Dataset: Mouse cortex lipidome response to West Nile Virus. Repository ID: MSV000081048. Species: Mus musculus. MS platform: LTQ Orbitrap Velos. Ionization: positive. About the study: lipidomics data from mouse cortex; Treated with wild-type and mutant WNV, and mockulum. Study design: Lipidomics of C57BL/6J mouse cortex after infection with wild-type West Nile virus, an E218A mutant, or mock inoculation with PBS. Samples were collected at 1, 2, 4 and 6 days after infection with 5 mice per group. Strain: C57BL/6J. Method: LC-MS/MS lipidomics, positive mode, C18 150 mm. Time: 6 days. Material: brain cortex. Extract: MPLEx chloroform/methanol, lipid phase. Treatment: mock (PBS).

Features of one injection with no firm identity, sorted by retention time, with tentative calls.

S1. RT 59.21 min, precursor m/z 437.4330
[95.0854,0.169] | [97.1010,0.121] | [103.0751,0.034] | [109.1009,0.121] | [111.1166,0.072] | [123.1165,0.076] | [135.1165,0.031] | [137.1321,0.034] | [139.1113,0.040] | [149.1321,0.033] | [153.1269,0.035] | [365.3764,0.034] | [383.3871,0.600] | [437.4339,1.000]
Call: Best ion formula, uncertain: C29H57O2+. This ion alone may not settle the call. Estimated probability 0.58.

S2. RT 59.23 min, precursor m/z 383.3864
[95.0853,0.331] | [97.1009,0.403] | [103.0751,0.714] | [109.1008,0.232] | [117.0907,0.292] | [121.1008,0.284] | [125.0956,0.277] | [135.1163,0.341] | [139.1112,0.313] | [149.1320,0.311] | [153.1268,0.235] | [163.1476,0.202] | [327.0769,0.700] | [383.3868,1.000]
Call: C25H51O2+; most likely C25H50O2 as [M+H]+. No structure assigned. Likely class: Fatty Acyls. Estimated probability 0.87.
Structure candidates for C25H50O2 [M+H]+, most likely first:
Methyl tetracosanoate, CCCCCCCCCCCCCCCCCCCCCCCC(=O)OC: 38%
something else: 62%

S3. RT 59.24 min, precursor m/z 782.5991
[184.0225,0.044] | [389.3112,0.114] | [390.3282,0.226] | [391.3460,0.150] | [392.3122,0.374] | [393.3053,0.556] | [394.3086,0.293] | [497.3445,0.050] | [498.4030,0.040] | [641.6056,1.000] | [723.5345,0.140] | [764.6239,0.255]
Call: Best ion formula, uncertain: C45H85NO7P+. A better scan would help confirm this.

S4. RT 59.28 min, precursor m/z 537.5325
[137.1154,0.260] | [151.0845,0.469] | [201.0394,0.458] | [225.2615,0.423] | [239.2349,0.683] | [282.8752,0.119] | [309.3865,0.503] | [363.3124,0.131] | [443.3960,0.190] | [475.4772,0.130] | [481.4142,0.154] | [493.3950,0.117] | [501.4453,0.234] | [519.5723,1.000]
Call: Best ion formula, uncertain: C34H69N2O2+. A better scan would help confirm this.

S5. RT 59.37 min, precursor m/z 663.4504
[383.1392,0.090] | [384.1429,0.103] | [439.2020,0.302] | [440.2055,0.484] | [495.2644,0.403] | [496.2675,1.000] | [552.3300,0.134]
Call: [M+H]+ of C42H63O4P; best candidate, uncertain: Tris(2,4-di-tert-butylphenyl)phosphate, CC(C)(C)c1ccc(OP(=O)(Oc2ccc(C(C)(C)C)cc2C(C)(C)C)Oc2ccc(C(C)(C)C)cc2C(C)(C)C)c(C(C)(C)C)c1. Much of the strong signal is not assigned to this ion.

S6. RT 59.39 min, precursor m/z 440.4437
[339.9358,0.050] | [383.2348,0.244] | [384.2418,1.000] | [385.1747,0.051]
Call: Best ion formula, uncertain: C28H58NO2+. Much of the strong signal is not assigned to this ion.

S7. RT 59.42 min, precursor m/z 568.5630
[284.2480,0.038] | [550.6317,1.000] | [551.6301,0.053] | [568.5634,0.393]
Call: Best ion formula, uncertain: C36H74NO3+. Much of the strong signal is not assigned to this ion.

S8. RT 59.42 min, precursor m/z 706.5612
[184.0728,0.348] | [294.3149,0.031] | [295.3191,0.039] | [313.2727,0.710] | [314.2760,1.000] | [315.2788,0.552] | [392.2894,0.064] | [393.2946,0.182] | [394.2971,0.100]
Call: Best ion formula, uncertain: C39H79NO7P+. The selected precursor is its M+2 isotope peak.

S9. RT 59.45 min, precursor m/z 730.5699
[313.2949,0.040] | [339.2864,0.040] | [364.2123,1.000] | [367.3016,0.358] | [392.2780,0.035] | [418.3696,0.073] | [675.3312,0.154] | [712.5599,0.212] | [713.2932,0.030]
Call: Best ion formula, uncertain: C41H81NO7P+.

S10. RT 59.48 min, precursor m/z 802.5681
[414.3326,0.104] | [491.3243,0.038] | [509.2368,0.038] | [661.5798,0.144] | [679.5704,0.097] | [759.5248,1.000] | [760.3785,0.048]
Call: A weak lead: PE O-40:5, C45H82NO7P, [M+Na]+. Estimated probability 0.50.

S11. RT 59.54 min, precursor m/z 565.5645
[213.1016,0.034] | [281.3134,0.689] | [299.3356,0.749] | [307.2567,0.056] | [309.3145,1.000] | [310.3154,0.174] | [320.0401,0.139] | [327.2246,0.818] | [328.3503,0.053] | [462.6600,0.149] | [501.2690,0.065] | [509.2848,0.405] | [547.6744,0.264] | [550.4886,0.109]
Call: Ion formula C36H73N2O2+; adduct and structure open. A better scan would help confirm this. Much of the strong signal is not assigned to this ion.

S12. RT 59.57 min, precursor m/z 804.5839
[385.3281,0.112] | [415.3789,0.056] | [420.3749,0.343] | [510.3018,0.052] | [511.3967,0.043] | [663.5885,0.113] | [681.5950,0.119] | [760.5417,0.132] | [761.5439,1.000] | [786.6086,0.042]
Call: Ion formula C47H83NO7P+; adduct and structure open. A better scan would help confirm this. Estimated probability 0.98.

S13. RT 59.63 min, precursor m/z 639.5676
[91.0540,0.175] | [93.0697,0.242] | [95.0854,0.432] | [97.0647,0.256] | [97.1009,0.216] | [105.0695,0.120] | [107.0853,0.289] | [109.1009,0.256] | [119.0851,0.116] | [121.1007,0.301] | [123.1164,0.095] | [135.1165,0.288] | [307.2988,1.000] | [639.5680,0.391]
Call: Best ion formula, uncertain: C43H75O3+.

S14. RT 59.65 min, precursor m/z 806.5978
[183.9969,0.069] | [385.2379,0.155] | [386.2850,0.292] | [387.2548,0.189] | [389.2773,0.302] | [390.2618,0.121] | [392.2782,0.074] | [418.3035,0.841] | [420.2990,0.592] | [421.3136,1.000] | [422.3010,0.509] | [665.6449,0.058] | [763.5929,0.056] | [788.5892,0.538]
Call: Best ion formula, uncertain: C47H85NO7P+. A better scan would help confirm this.

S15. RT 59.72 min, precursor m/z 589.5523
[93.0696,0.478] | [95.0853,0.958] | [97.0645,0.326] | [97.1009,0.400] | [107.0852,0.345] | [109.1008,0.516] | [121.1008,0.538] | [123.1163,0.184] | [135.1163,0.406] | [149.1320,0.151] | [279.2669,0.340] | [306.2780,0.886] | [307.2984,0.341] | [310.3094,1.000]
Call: Best ion formula, uncertain: C39H73O3+. Estimated probability 0.59.
